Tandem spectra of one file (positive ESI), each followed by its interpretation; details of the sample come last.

{"Title": "S1", "ChargeState": "1+", "SelectedIonMz": 343.1178, "masses": [60.045, 90.977, 95.085, 99.044, 105.034, 109.101, 125.097, 133.029, 149.060, 153.091, 155.107, 163.075, 189.112, 291.196], "heights": [22, 16, 37, 18, 68, 32, 14, 19, 100, 16, 16, 85, 18, 24], "annotation": ["", "", "C7H11+", "C5H7O2+", "C7H5O+", "C8H13+", "C8H13O+", "C8H5O2+", "C9H9O2+", "C9H13O2+", "", "C10H11O2+", "", ""]}
Call: C19H19O6+; most likely C19H18O6 as [M+H]+. No structure assigned. Observed at 289 s.
Candidates for C19H18O6 [M+H]+, with the chance of each: 0.24 2-[2-(2-oxo-2-phenylacetyl)oxyethoxy]ethyl benzoate, O=C(OCCOCCOC(=O)c1ccccc1)C(=O)c1ccccc1; 0.04 [3-(2-benzoyloxyethoxy)-3-oxopropyl] benzoate, O=C(CCOC(=O)c1ccccc1)OCCOC(=O)c1ccccc1; 0.72 none of these

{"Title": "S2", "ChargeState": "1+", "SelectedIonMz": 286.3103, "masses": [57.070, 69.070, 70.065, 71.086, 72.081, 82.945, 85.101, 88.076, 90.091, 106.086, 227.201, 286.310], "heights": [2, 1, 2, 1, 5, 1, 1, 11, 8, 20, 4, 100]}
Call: Ion formula probably C18H40NO+. The call may need more than this one scan. Observed at 289 s.

{"Title": "S3", "ChargeState": "1+", "SelectedIonMz": 239.2003, "masses": [59.050, 71.086, 81.070, 90.977, 91.054, 95.086, 99.080, 100.112, 105.034, 125.096, 146.060, 151.148, 163.075, 167.154], "heights": [38, 76, 13, 13, 13, 16, 62, 25, 100, 15, 16, 11, 76, 14], "annotation": ["C3H7O+", "C5H11+", "C6H9+", "", "C7H7+", "C7H11+", "C6H11O+", "", "", "C8H13O+", "", "C11H19+ loss of C4H8O2", "", ""]}
Call: C15H27O2+; most likely C15H26O2 as [M+H]+. No structure assigned. Observed at 281 s.

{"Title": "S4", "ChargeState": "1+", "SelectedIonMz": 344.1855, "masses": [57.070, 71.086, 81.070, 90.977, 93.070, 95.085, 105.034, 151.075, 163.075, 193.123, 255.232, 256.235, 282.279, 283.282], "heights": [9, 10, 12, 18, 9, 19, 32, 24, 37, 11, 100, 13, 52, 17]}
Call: Ion formula probably C20H26NO4+. This scan alone may not settle the call. Some main peaks are unassigned, so the spectrum may be mixed. Observed at 295 s.

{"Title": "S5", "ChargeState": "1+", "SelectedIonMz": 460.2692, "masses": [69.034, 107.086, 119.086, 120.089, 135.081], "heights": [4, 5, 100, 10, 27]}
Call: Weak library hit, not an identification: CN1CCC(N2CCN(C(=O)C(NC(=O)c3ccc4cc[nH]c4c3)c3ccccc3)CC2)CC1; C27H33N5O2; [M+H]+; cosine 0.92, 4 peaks. Candidate ion formulas, none certain: C26H38NO6+ 0.85. Assuming C26H38NO6+: fragments: 135.081 C9H11O+, 119.086 C9H11+, 107.086 C8H11+. Observed at 287 s.

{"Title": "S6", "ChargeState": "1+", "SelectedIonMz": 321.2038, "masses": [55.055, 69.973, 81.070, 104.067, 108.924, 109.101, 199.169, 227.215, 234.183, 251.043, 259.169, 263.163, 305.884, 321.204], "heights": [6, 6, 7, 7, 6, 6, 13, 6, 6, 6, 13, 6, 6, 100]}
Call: The ion is C17H30NaO4+. This ion alone may not settle the call. Observed at 293 s.

{"Title": "S7", "ChargeState": "1+", "SelectedIonMz": 373.1643, "masses": [90.977, 93.070, 105.034, 113.060, 135.045, 149.060, 150.064, 158.964, 163.075, 164.079, 167.070, 191.071, 236.907, 255.232], "heights": [32, 12, 74, 16, 6, 100, 7, 5, 80, 7, 4, 8, 4, 16], "annotation": ["", "C7H9+", "C7H5O+", "C6H9O2+", "C8H7O2+", "C9H9O2+", "", "", "C10H11O2+", "", "C9H11O3+", "C11H11O3+", "", ""]}
Call: C21H25O6+; most likely C21H24O6 as [M+H]+. No structure assigned. Observed at 297 s.

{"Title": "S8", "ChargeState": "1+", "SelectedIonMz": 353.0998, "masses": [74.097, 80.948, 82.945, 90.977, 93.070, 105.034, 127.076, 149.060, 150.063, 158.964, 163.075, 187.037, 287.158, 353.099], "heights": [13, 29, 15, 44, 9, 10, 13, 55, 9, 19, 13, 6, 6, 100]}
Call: Ion formula probably C18H18NaO6+. This ion alone may not settle the call. Observed at 284 s.

{"Title": "S9", "ChargeState": "1+", "SelectedIonMz": 139.1233, "masses": [56.965, 70.065, 72.081, 72.937, 74.097, 97.076, 98.096, 98.961, 111.092, 111.968, 113.964, 116.972, 121.040, 139.123], "heights": [7, 8, 3, 4, 29, 6, 9, 3, 7, 5, 9, 11, 5, 100], "annotation": ["", "C4H8N+ loss of C4H7N", "C4H10N+ loss of C4H5N", "", "C4H12N+ loss of C4H3N", "C5H9N2+ loss of C3H6", "C6H12N+ loss of C2H3N", "", "C6H11N2+ loss of C2H4", "", "", "", "", "C8H15N2+ (precursor)"]}
Call: Ion formula probably C8H15N2+. The call may need more than this one scan. Observed at 285 s.

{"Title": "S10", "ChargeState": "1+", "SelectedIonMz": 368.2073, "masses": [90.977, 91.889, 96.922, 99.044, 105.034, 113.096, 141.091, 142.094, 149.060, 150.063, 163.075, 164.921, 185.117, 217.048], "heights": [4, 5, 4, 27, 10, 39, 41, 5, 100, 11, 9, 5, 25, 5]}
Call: Candidate ion formulas, none certain: C19H30NO6+ 0.33. Fragments with one fitting formula: 141.091 C8H13O2+, 113.096 C7H13O+, 99.044 C5H7O2+. Observed at 292 s.

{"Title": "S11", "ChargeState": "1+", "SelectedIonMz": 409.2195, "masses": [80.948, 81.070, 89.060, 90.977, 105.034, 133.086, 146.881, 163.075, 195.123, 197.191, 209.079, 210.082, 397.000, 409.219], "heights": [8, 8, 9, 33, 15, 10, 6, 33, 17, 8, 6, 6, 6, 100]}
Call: Fragments with one fitting formula: 133.086 C6H13O3+, 89.060 C4H9O2+, 81.070 C6H9+. Observed at 291 s.

{"Title": "S12", "ChargeState": "1+", "SelectedIonMz": 295.2266, "masses": [57.070, 67.055, 69.070, 79.054, 81.070, 90.977, 93.070, 95.086, 97.101, 107.086, 158.964, 277.216, 279.232, 295.227], "heights": [17, 29, 20, 17, 36, 100, 20, 25, 21, 23, 30, 26, 19, 20], "annotation": ["C4H9+", "C5H7+", "C5H9+", "C6H7+", "C6H9+", "", "C7H9+", "C7H11+", "C7H13+", "C8H11+", "", "C18H29O2+ loss of H2O", "", "C18H31O3+ (precursor)"]}
Call: C18H31O3+; most likely C18H30O3 as [M+H]+. No structure assigned. Observed at 290 s.

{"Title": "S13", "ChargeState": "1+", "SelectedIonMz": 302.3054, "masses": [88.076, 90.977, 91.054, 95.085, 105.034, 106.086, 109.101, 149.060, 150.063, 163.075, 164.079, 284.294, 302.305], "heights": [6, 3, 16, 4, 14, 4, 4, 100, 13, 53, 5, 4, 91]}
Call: C18H40NO2+; most likely C18H36O2 as [M+NH4]+. No structure assigned. Observed at 280 s.

{"Title": "S14", "ChargeState": "1+", "SelectedIonMz": 315.2527, "masses": [67.055, 69.070, 71.086, 81.070, 93.070, 95.086, 97.101, 99.080, 105.034, 109.101, 121.101, 149.060, 179.143, 279.232], "heights": [24, 17, 33, 39, 15, 47, 18, 19, 17, 29, 16, 100, 24, 25], "annotation": ["C5H7+", "C5H9+", "C5H11+", "C6H9+", "C7H9+", "C7H11+", "C7H13+", "C6H11O+", "C7H5O+", "C8H13+", "C9H13+", "", "", "C18H31O2+ loss of 2 H2O"]}
Call: C18H35O4+; most likely C18H34O4 as [M+H]+. No structure assigned. Class: Fatty Acyls. Observed at 281 s.

{"Title": "S15", "ChargeState": "1+", "SelectedIonMz": 365.0996, "masses": [59.050, 82.945, 90.977, 105.034, 106.037, 109.102, 134.853, 149.060, 150.063, 181.050, 197.190, 254.098, 276.318, 365.100], "heights": [5, 3, 6, 39, 3, 2, 2, 67, 18, 25, 3, 2, 2, 100], "annotation": ["C3H7O+", "", "", "C7H5O+", "", "", "", "C9H9O2+", "", "C9H9O4+", "", "", "", "C19H18NaO6+ (precursor)"]}
Call: Ion formula probably C19H18NaO6+. Observed at 287 s.
Candidates for C19H18O6 [M+Na]+, with the chance of each: 0.17 2-[2-(2-oxo-2-phenylacetyl)oxyethoxy]ethyl benzoate, O=C(OCCOCCOC(=O)c1ccccc1)C(=O)c1ccccc1; 0.83 none of these

{"Title": "S16", "ChargeState": "1+", "SelectedIonMz": 392.1705, "masses": [57.070, 71.086, 81.070, 89.060, 91.888, 105.034, 125.096, 149.023, 149.060, 150.027, 163.075, 167.034, 187.133], "heights": [12, 11, 3, 4, 4, 6, 3, 100, 5, 15, 6, 9, 6], "annotation": ["C4H9+", "C5H11+", "", "C4H9O2+", "", "C7H5O+", "", "C8H5O3+", "C9H9O2+", "", "C10H11O2+", "C8H7O4+", "C10H19O3+"]}
Call: C20H26NO7+; most likely C20H22O7 as [M+NH4]+. No structure assigned. Observed at 286 s.

{"Title": "S17", "ChargeState": "1+", "SelectedIonMz": 398.2673, "masses": [57.034, 60.045, 64.978, 71.086, 81.070, 91.889, 97.101, 129.055, 149.060, 163.076, 272.069, 282.280, 300.290, 387.104], "heights": [6, 100, 5, 6, 7, 5, 8, 8, 6, 9, 6, 13, 33, 6], "annotation": ["C3H5O+", "C2H6NO+", "", "C5H11+", "C6H9+", "", "C7H13+", "C6H9O3+", "C9H9O2+", "C10H11O2+", "", "", "C18H38NO2+ loss of H3PO4", ""]}
Call: Tentatively the lipid SPBP 18:0;O3 (C18H40NO6P, [M+H]+). Observed at 281 s.

{"Title": "S18", "ChargeState": "1+", "SelectedIonMz": 620.3638, "masses": [55.055, 83.086, 97.101, 107.086, 125.096, 153.091, 171.102, 189.112, 227.128, 228.131, 245.139, 397.222, 415.232, 416.237], "heights": [8, 9, 37, 9, 48, 16, 17, 34, 100, 17, 7, 27, 40, 9], "annotation": ["C4H7+", "C6H11+", "C7H13+", "C8H11+", "C8H13O+", "C9H13O2+", "C9H15O3+", "C9H17O4+", "C12H19O4+", "", "C12H21O5+", "C21H33O7+", "C21H35O8+", ""]}
Call: Ion formula probably C30H54NO12+. Observed at 286 s.

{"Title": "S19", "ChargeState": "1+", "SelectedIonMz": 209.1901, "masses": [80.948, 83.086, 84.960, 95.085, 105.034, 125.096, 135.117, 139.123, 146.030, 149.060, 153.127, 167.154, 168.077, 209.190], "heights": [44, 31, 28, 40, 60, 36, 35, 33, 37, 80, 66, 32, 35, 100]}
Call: The ion is C14H25O+. Observed at 279 s.

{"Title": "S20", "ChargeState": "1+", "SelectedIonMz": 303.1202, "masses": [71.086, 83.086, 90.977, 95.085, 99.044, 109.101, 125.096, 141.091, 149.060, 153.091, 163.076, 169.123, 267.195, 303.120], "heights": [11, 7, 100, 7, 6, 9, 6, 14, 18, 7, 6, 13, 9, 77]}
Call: Ion formula probably C15H20NaO5+. This ion alone may not settle the call. Observed at 285 s.

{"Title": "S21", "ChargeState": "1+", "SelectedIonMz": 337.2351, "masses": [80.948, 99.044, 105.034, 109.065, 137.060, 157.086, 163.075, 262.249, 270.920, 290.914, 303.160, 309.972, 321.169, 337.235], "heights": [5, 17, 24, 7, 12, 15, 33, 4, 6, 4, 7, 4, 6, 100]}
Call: The ion is C18H34NaO4+. This ion alone may not settle the call. Observed at 280 s.

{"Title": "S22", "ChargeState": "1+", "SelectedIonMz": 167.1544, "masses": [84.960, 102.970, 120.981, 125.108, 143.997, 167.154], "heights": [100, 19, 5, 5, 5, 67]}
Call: Ion formula probably C10H19N2+. The call may need more than this one scan. Some main peaks are unassigned, so the spectrum may be mixed. Observed at 284 s.

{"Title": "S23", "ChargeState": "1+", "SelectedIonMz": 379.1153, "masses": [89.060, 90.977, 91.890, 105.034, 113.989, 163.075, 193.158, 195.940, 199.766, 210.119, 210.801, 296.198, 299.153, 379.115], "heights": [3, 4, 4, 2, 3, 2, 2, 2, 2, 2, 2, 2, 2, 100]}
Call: Ion formula probably C20H20NaO6+. This scan alone may not settle the call. Observed at 285 s.

{"Title": "S24", "ChargeState": "1+", "SelectedIonMz": 374.3264, "masses": [105.034, 118.050, 121.029, 163.075, 179.070, 255.232, 256.235, 374.326], "heights": [12, 6, 15, 31, 39, 100, 19, 21], "annotation": ["C7H5O+", "C4H8NO3+", "", "", "", "C16H31O2+", "", "C21H44NO4+ (precursor)"]}
Call: [M]+ of C21H44NO4; a weak lead is bis(2-hydroxyethyl)-methyl-(2-tetradecanoyloxyethyl)azanium, CCCCCCCCCCCCCC(=O)OCC[N+](C)(CCO)CCO or something close to it. Observed at 291 s.
Candidates for C21H44NO4 [M]+, with the chance of each: 0.53 bis(2-hydroxyethyl)-methyl-(2-tetradecanoyloxyethyl)azanium, CCCCCCCCCCCCCC(=O)OCC[N+](C)(CCO)CCO; 0.47 none of these

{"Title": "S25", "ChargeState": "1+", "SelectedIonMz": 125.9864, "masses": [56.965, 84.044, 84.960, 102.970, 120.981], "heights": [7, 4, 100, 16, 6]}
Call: Likely calcium adduct ion: CaC3H4NO2+. Observed at 279 s.

{"Title": "S26", "ChargeState": "1+", "SelectedIonMz": 393.3087, "masses": [96.044, 105.034, 126.053, 133.086, 149.024, 150.027, 163.075, 268.263, 269.267, 290.245, 291.249, 335.303, 336.307, 393.309], "heights": [19, 6, 76, 5, 10, 11, 11, 37, 7, 55, 12, 55, 13, 100], "annotation": ["C5H6NO+", "C7H5O+", "C4H9NNaO2+", "", "", "", "C10H11O2+", "C17H34NO+", "", "C17H33NNaO+", "", "C19H40N2NaO+ loss of C2H2O2", "", "C21H42N2NaO3+ (precursor)"]}
Call: [M+Na]+ of C21H42N2O3; a weak lead is Myristamidopropyl betaine, CCCCCCCCCCCCCC(=O)NCCC[N+](C)(C)CC(=O)[O-] or something close to it. Observed at 282 s.
Candidates for C21H42N2O3 [M+Na]+, with the chance of each: 0.70 Myristamidopropyl betaine, CCCCCCCCCCCCCC(=O)NCCC[N+](C)(C)CC(=O)[O-]; 0.30 none of these

{"Title": "S27", "ChargeState": "1+", "SelectedIonMz": 368.2430, "masses": [71.049, 96.922, 99.044, 105.034, 113.096, 114.100, 125.096, 141.091, 142.094, 149.060, 150.063, 163.075, 185.118, 217.047], "heights": [7, 5, 32, 12, 48, 5, 6, 51, 5, 100, 11, 12, 32, 7], "annotation": ["C4H7O+", "", "C5H7O2+", "C7H5O+", "C7H13O+", "", "C8H13O+", "C8H13O2+", "", "C9H9O2+", "", "C10H11O2+", "C10H17O3+", ""]}
Call: Ion formula probably C20H34NO5+. Observed at 292 s.

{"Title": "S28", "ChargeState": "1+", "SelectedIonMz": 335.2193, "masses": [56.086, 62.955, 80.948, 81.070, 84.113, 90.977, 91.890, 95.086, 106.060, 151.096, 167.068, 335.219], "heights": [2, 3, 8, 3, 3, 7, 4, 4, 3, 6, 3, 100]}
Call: Ion formula probably C18H32NaO4+. This scan alone may not settle the call. Observed at 292 s.

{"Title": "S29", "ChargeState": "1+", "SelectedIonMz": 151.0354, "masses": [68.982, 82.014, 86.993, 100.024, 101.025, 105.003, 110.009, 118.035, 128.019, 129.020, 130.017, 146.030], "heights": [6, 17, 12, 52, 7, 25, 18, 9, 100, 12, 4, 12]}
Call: Likely magnesium adduct ion: MgC5H7N2O2+. Observed at 279 s.

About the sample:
Organism: Homo sapiens
Acquired on: Q Exactive
Study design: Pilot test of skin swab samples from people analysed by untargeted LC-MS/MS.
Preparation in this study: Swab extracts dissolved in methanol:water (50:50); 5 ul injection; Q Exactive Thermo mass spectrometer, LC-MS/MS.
Run details: material: skin swab; method: Q Exactive, LC-MS/MS; extract: methanol:water (50:50)
Title: CMI Loreal pilot swab samples test
